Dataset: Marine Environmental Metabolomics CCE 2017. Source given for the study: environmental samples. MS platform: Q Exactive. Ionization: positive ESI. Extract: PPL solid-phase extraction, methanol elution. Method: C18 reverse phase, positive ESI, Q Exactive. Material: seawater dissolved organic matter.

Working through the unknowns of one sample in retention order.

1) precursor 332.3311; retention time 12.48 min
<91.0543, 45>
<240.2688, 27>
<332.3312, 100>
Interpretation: [M]+ of C23H42N: Benzyl-dimethyl-tetradecylammonium, CCCCCCCCCCCCCC[N+](C)(C)Cc1ccccc1, or an isomer much like it. Class: Benzene and substituted derivatives.
Peaks: m/z 332.3312 C23H42N+ (precursor) | m/z 240.2688 C16H34N+ (C7H8 lost) | m/z 91.0543 C7H7+
Possible structures for C23H42N [M]+ (probability): Benzyl-dimethyl-tetradecylammonium, CCCCCCCCCCCCCC[N+](C)(C)Cc1ccccc1: 0.97 | not listed: 0.03

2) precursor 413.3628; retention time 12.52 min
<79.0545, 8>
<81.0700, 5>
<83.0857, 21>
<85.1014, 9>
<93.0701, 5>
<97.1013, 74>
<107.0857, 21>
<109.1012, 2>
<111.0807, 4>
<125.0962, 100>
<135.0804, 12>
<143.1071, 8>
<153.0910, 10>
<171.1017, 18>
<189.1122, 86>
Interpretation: [M+H]+ of C25H48O4; a weak lead is 1-O-heptyl 10-O-octyl decanedioate, CCCCCCCCOC(=O)CCCCCCCCC(=O)OCCCCCCC or something close to it. Class: Fatty Acyls.
Peaks: m/z 189.1122 C9H17O4+ | m/z 171.1017 C9H15O3+ | m/z 153.0910 C9H13O2+ | m/z 143.1071 C8H15O2+ | m/z 135.0804 C9H11O+ | m/z 125.0962 C8H13O+ | m/z 111.0807 C7H11O+ | m/z 107.0857 C8H11+ | m/z 97.1013 C7H13+ | m/z 93.0701 C7H9+ | m/z 85.1014 C6H13+ | m/z 83.0857 C6H11+ | m/z 81.0700 C6H9+ | m/z 79.0545 C6H7+

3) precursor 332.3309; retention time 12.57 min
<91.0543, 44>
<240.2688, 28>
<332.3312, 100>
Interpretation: [M]+ of C23H42N: Benzyl-dimethyl-tetradecylammonium, CCCCCCCCCCCCCC[N+](C)(C)Cc1ccccc1, or an isomer much like it. Class: Benzene and substituted derivatives.
Peaks: m/z 332.3312 C23H42N+ (precursor) | m/z 240.2688 C16H34N+ (C7H8 lost) | m/z 91.0543 C7H7+
Possible structures for C23H42N [M]+ (probability): Benzyl-dimethyl-tetradecylammonium, CCCCCCCCCCCCCC[N+](C)(C)Cc1ccccc1: 0.97 | not listed: 0.03

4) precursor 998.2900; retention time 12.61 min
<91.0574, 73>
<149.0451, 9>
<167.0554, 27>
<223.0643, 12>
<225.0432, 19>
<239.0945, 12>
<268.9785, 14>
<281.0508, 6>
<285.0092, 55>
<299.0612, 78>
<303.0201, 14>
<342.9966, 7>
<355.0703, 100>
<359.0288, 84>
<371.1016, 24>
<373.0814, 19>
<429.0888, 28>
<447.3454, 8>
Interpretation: Reads as siloxane background ion.

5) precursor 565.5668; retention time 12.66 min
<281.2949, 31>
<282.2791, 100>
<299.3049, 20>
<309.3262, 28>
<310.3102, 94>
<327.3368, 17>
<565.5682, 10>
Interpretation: [M+H]+ of C36H72N2O2; probably N-[2-(hexadecanoylamino)ethyl]octadecanamide, CCCCCCCCCCCCCCCCCC(=O)NCCNC(=O)CCCCCCCCCCCCCCC or a near isomer.
Peaks: m/z 565.5682 C36H73N2O2+ (precursor) | m/z 327.3368 C20H43N2O+ | m/z 310.3102 C20H40NO+ | m/z 309.3262 C20H41N2+ | m/z 282.2791 C18H36NO+ | m/z 281.2949 C18H37N2+
Possible structures for C36H72N2O2 [M+H]+ (probability): N-[2-(hexadecanoylamino)ethyl]octadecanamide, CCCCCCCCCCCCCCCCCC(=O)NCCNC(=O)CCCCCCCCCCCCCCC: 0.73 | not listed: 0.27

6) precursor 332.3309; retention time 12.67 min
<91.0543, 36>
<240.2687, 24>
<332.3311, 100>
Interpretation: [M]+ of C23H42N: Benzyl-dimethyl-tetradecylammonium, CCCCCCCCCCCCCC[N+](C)(C)Cc1ccccc1, or an isomer much like it. Class: Benzene and substituted derivatives.
Peaks: m/z 332.3311 C23H42N+ (precursor) | m/z 240.2687 C16H34N+ (C7H8 lost) | m/z 91.0543 C7H7+
Possible structures for C23H42N [M]+ (probability): Benzyl-dimethyl-tetradecylammonium, CCCCCCCCCCCCCC[N+](C)(C)Cc1ccccc1: 0.97 | not listed: 0.03

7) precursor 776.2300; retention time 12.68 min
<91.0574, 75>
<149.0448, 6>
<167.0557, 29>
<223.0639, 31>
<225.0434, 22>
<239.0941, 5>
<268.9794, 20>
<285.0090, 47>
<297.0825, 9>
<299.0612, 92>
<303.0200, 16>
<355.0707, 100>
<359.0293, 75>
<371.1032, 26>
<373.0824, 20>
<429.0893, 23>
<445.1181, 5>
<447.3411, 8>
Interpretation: Reads as siloxane background ion.

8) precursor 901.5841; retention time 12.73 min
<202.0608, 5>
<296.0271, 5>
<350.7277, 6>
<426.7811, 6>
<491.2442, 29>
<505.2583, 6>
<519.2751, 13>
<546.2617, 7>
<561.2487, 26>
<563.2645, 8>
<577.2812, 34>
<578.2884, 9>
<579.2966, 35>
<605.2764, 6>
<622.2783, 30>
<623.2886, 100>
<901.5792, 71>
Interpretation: C56H77N4O6+; most likely C56H76N4O6 as [M+H]+. No structure assigned. A better scan would help confirm this.
Peaks: m/z 901.5792 C56H77N4O6+ (precursor) | m/z 623.2886 C36H39N4O6+ | m/z 622.2783 C36H38N4O6+• | m/z 605.2764 C36H37N4O5+ | m/z 579.2966 C35H39N4O4+ | m/z 577.2812 C35H37N4O4+ | m/z 563.2645 C34H35N4O4+ | m/z 561.2487 C34H33N4O4+ | m/z 546.2617 C31H36N3O6+ | m/z 505.2583 C31H37O6+ | m/z 202.0608 C10H8N3O2+

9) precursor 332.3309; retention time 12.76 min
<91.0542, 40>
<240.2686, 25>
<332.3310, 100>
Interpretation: [M]+ of C23H42N: Benzyl-dimethyl-tetradecylammonium, CCCCCCCCCCCCCC[N+](C)(C)Cc1ccccc1, or an isomer much like it. Class: Benzene and substituted derivatives.
Peaks: m/z 332.3310 C23H42N+ (precursor) | m/z 240.2686 C16H34N+ (C7H8 lost) | m/z 91.0542 C7H7+
Possible structures for C23H42N [M]+ (probability): Benzyl-dimethyl-tetradecylammonium, CCCCCCCCCCCCCC[N+](C)(C)Cc1ccccc1: 0.97 | not listed: 0.03

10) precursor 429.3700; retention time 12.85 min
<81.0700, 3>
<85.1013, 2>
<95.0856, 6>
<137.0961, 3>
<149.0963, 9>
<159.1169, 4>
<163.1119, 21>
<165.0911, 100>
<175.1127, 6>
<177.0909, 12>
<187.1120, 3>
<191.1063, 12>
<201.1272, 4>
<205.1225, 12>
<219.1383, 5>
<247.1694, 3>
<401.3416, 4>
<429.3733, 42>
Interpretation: Formula candidates: C24H49N2O4+ 0.15. Fragments with one fitting formula: 165.0911 C10H13O2+, 163.1119 C11H15O+, 149.0963 C10H13O+, 95.0856 C7H11+.

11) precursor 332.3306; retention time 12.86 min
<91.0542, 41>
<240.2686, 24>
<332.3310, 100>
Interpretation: [M]+ of C23H42N: Benzyl-dimethyl-tetradecylammonium, CCCCCCCCCCCCCC[N+](C)(C)Cc1ccccc1, or an isomer much like it.
Peaks: m/z 332.3310 C23H42N+ (precursor) | m/z 240.2686 C16H34N+ (C7H8 lost) | m/z 91.0542 C7H7+
Possible structures for C23H42N [M]+ (probability): Benzyl-dimethyl-tetradecylammonium, CCCCCCCCCCCCCC[N+](C)(C)Cc1ccccc1: 0.97 | not listed: 0.03

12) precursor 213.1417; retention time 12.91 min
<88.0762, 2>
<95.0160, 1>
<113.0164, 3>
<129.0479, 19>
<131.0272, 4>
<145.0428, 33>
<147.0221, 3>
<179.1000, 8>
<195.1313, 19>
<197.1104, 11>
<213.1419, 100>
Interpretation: Losses from the precursor: H2O to 195.1313.

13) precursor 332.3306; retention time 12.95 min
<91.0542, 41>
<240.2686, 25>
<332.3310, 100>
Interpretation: [M]+ of C23H42N: Benzyl-dimethyl-tetradecylammonium, CCCCCCCCCCCCCC[N+](C)(C)Cc1ccccc1, or an isomer much like it. Class: Benzene and substituted derivatives.
Peaks: m/z 332.3310 C23H42N+ (precursor) | m/z 240.2686 C16H34N+ (C7H8 lost) | m/z 91.0542 C7H7+
Possible structures for C23H42N [M]+ (probability): Benzyl-dimethyl-tetradecylammonium, CCCCCCCCCCCCCC[N+](C)(C)Cc1ccccc1: 0.97 | not listed: 0.03

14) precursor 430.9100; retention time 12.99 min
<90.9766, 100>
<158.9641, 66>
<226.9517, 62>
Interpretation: Reads as inorganic or metal-containing ion.

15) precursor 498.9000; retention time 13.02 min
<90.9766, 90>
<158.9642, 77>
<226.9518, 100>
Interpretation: Likely salt cluster ion: C7H3O10F6Na6+.

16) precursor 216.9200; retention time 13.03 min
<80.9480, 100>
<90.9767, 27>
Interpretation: Reads as inorganic or metal-containing ion. A better scan would help confirm this.

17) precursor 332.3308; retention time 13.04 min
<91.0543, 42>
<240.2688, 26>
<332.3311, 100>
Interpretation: [M]+ of C23H42N: Benzyl-dimethyl-tetradecylammonium, CCCCCCCCCCCCCC[N+](C)(C)Cc1ccccc1, or an isomer much like it. Class: Benzene and substituted derivatives.
Peaks: m/z 332.3311 C23H42N+ (precursor) | m/z 240.2688 C16H34N+ (C7H8 lost) | m/z 91.0543 C7H7+
Possible structures for C23H42N [M]+ (probability): Benzyl-dimethyl-tetradecylammonium, CCCCCCCCCCCCCC[N+](C)(C)Cc1ccccc1: 0.97 | not listed: 0.03

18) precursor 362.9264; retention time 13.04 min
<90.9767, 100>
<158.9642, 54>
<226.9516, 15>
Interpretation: Likely salt cluster ion: C5H5O10Na6+.

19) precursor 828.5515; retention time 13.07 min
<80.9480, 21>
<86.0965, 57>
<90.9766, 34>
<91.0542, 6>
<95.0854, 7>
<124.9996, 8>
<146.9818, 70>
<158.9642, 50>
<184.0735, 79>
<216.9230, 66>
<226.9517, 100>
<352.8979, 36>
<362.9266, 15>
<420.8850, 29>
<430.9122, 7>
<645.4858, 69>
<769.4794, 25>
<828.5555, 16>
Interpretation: Tentative composition C46H80NNaO8P+. Some main peaks are unassigned, so the spectrum may be mixed.

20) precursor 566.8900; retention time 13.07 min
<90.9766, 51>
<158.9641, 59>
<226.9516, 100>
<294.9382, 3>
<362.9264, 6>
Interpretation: Reads as inorganic or metal-containing ion.

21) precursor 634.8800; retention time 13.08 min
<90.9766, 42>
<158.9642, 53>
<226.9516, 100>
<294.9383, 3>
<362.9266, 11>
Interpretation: Reads as inorganic or metal-containing ion.

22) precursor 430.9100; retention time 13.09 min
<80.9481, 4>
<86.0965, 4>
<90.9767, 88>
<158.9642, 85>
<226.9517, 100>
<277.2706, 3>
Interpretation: Reads as inorganic or metal-containing ion.

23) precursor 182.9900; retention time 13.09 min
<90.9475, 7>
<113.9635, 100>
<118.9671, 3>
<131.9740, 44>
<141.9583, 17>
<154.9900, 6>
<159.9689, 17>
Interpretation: Reads as inorganic or metal-containing ion.

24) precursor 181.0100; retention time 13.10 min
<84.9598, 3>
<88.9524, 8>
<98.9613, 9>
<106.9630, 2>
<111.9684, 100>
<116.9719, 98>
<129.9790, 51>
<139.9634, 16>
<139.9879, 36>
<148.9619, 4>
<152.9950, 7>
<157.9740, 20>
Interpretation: Reads as inorganic or metal-containing ion.

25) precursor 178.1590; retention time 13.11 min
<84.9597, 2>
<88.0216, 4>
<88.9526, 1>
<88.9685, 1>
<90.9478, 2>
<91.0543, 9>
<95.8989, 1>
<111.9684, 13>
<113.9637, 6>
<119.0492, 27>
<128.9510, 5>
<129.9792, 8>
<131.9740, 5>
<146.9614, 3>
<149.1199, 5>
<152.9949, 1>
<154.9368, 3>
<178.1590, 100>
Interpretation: Tentative composition C12H20N+.
